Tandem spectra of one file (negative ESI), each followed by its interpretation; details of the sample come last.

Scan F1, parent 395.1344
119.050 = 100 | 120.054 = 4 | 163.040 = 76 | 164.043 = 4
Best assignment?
Likely formula C19H24O9 ([M-H]-, ion C19H23O9-). CE 27.5.
Assigned peaks: 119.050 C8H7O-; 163.040 C9H7O3-
Possible structures for C19H24O9 [M-H]- (probability): CCCC(=O)OCC1OC(Oc2ccc(C=CC(=O)O)cc2)C(O)C(O)C1O, p=0.46; CC(C)C(=O)C(O)C1OC(OC(=O)C=Cc2ccc(O)cc2)C(O)C(O)C1O, p=0.05; something else, p=0.49

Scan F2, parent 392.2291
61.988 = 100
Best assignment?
Best ion formula, uncertain: C18H34NO8-. CE 27.5.

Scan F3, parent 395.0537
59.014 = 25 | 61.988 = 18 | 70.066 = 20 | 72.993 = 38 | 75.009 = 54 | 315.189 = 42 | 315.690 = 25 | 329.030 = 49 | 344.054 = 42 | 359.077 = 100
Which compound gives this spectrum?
Composition C18H16ClO8-; not identified further. CE 27.5.

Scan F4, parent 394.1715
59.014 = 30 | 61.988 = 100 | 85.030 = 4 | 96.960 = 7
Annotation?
Candidate ion formulas, none certain: C16H28NO10- 0.77. Under C16H28NO10-: main product ions: 85.030 C4H5O2-, 59.014 C2H3O2-. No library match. CE 27.5.

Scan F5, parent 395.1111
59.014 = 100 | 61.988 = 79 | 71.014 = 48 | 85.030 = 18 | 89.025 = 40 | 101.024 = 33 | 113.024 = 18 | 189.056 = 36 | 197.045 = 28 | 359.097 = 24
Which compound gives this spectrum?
Low-mass fragments fit 113.024 C5H5O3-, 101.024 C4H5O3-, 89.025 C3H5O3-, 85.030 C4H5O2-, 71.014 C3H3O2-, 59.014 C2H3O2-. Formula: undetermined. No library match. CE 27.5.

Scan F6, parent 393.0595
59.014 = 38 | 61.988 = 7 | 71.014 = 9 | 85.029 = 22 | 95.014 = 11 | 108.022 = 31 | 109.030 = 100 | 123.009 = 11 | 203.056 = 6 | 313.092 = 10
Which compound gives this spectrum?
Best ion formula, uncertain: C15H18ClO10-. CE 27.5.
Assigned peaks: 59.014 C2H3O2-; 71.014 C3H3O2-; 85.029 C4H5O2-; 95.014 C5H3O2-; 108.022 C6H4O2-•; 109.030 C6H5O2-; 203.056 C8H11O6-

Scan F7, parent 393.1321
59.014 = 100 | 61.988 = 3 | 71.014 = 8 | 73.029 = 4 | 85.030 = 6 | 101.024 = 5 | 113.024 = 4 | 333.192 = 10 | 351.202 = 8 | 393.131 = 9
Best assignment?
Candidate ion formulas, none certain: C16H26O9P- 0.74. Under C16H26O9P-: fragments: 101.024 C4H5O3-, 85.030 C4H5O2-, 71.014 C3H3O2-, 59.014 C2H3O2-. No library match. CE 27.5.

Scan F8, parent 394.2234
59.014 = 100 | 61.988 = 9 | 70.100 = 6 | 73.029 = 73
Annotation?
Candidate ion formulas, none certain: C21H32NO6- 0.80. The first would be C21H33NO6 as [M-H]-. Under C21H32NO6-: assigned ions: 73.029 C3H5O2-, 59.014 C2H3O2-. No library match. CE 27.5.

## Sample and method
Species named by the depositors: Zanthoxylum armatum
Acquired on: Q Exactive
Project: Reference metabolome of Zanthoxylum armatum, several tissues, redundant spectra removed
